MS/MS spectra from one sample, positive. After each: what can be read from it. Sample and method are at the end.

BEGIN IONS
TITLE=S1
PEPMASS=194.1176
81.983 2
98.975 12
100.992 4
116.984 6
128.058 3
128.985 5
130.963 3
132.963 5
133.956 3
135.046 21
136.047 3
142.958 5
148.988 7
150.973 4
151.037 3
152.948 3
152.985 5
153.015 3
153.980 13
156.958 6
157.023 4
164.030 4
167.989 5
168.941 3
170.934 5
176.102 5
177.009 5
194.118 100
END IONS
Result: Ion formula probably C11H16NO2+. Observed at 2.9 min.

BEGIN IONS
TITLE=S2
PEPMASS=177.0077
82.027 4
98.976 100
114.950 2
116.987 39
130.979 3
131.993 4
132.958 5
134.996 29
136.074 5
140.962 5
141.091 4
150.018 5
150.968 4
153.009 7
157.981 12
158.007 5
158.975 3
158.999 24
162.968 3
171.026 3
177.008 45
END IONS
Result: Likely inorganic or metal-containing ion. (p = 0.80). Observed at 2.3 min.

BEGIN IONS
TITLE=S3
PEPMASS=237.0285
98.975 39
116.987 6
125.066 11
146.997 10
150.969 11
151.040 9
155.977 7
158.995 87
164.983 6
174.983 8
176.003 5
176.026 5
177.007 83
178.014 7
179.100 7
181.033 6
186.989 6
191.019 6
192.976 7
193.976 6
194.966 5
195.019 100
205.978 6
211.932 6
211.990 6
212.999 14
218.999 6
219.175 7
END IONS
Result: Likely metal adduct ion. This scan alone may not settle the call. (p = 0.80). Observed at 2.6 min.

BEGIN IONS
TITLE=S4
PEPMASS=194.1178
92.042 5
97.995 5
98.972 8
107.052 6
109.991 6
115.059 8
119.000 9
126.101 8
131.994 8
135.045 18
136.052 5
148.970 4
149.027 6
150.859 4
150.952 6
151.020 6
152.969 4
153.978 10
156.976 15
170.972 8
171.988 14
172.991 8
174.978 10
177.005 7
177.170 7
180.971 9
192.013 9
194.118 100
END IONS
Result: Ion formula probably C11H16NO2+. Observed at 3.1 min.

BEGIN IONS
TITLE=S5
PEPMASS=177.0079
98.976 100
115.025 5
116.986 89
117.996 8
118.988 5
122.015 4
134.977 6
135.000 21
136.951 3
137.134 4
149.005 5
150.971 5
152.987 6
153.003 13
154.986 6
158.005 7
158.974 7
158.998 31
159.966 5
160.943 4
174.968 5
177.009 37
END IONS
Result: Likely inorganic or metal-containing ion. (p = 0.80). Observed at 2.5 min.

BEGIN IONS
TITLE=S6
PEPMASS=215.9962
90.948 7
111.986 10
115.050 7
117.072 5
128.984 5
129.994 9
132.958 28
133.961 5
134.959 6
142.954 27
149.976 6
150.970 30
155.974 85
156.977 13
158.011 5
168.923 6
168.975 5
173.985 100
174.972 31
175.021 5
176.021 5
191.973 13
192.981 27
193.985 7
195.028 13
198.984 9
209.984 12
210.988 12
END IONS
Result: Likely inorganic or metal-containing ion. (p = 0.80). Observed at 2.6 min.

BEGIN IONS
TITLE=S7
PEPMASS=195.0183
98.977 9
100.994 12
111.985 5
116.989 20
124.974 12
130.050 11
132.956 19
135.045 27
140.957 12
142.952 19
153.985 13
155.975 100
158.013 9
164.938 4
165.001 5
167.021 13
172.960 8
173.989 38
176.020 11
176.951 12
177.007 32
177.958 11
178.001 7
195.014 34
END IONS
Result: Likely inorganic or metal-containing ion. This scan alone may not settle the call. (p = 0.78). Observed at 2.4 min.

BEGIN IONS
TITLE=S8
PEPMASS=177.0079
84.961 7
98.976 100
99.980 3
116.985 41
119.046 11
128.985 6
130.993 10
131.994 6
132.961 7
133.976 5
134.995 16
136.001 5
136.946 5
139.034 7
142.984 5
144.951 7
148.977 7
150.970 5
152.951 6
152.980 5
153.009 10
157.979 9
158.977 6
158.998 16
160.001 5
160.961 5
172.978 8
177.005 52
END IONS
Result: Likely inorganic or metal-containing ion. (p = 0.80). Observed at 2.4 min.

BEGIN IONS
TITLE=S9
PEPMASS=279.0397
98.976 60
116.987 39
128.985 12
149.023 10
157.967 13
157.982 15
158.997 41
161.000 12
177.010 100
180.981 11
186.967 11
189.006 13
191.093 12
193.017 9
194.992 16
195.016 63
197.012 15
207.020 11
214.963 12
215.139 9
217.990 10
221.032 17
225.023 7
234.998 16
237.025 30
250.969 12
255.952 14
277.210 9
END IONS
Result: Precursor loses C6H10O5 to 116.987, C6H12O6 to 98.976. No formula scored well. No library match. Observed at 2.2 min.

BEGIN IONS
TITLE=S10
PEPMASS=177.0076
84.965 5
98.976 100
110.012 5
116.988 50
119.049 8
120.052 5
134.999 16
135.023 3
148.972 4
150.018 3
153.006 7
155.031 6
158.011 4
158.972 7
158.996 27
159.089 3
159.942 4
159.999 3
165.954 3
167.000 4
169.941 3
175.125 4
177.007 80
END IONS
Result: Likely inorganic or metal-containing ion. (p = 0.80). Observed at 2.3 min.

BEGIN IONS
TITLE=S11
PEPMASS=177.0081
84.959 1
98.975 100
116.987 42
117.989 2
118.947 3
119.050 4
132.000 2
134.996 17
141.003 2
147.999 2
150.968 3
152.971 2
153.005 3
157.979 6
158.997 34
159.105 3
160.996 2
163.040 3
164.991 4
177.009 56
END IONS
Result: Likely inorganic or metal-containing ion. (p = 0.80). Observed at 2.4 min.

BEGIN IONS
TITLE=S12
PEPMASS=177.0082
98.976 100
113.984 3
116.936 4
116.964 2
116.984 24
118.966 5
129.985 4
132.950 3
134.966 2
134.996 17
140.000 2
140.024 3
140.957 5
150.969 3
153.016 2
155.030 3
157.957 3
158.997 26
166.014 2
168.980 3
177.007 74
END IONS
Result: Likely inorganic or metal-containing ion. (p = 0.80). Observed at 2.4 min.

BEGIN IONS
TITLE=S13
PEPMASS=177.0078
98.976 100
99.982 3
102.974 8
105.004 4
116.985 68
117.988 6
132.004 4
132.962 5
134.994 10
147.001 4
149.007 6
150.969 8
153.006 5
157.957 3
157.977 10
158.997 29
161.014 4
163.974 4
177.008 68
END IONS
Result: Likely inorganic or metal-containing ion. (p = 0.80). Observed at 2.5 min.

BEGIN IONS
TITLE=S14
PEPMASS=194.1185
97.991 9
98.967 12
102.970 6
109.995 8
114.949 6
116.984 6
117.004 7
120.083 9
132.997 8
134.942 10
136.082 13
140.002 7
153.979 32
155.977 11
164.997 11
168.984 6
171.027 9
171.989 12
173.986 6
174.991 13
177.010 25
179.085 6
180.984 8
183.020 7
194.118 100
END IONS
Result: Ion formula probably C11H16NO2+. This scan alone may not settle the call. Some main peaks are unassigned, so the spectrum may be mixed. Observed at 2.9 min.

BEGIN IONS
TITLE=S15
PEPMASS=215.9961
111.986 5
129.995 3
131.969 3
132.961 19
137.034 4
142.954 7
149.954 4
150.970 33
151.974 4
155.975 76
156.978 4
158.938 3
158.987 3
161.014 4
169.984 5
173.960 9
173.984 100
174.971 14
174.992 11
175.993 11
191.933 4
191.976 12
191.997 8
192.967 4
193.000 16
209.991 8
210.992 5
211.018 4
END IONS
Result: Likely inorganic or metal-containing ion. (p = 0.80). Observed at 2.6 min.

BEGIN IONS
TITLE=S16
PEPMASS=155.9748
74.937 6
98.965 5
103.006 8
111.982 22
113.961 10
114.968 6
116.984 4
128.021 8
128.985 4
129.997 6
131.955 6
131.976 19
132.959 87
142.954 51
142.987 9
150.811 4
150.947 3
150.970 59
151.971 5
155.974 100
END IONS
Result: Likely inorganic or metal-containing ion. (p = 0.80). Observed at 3.1 min.

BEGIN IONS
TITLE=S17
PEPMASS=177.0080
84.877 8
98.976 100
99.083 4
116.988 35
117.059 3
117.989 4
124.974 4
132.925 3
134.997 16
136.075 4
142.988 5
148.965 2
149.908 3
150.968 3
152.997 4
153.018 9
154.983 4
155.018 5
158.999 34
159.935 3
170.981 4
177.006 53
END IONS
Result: Likely inorganic or metal-containing ion. (p = 0.80). Observed at 2.6 min.

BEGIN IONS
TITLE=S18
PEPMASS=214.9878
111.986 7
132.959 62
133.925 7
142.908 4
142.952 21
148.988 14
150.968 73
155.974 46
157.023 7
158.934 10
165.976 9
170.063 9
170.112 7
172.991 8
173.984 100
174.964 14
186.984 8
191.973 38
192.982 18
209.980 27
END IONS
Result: Likely inorganic or metal-containing ion. This scan alone may not settle the call. (p = 0.77). Observed at 3.0 min.

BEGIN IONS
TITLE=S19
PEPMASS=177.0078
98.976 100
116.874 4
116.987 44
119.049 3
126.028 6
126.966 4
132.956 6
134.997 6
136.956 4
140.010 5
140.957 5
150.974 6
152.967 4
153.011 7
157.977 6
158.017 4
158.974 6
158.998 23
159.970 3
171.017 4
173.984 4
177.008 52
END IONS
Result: Likely inorganic or metal-containing ion. (p = 0.80). Observed at 2.6 min.

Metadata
Mass spectrometer: maXis
Study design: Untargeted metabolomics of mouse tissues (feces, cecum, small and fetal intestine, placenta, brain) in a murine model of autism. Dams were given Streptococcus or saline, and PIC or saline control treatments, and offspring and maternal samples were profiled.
Run type: pooled QC
Dataset: CalTech murine model autism study
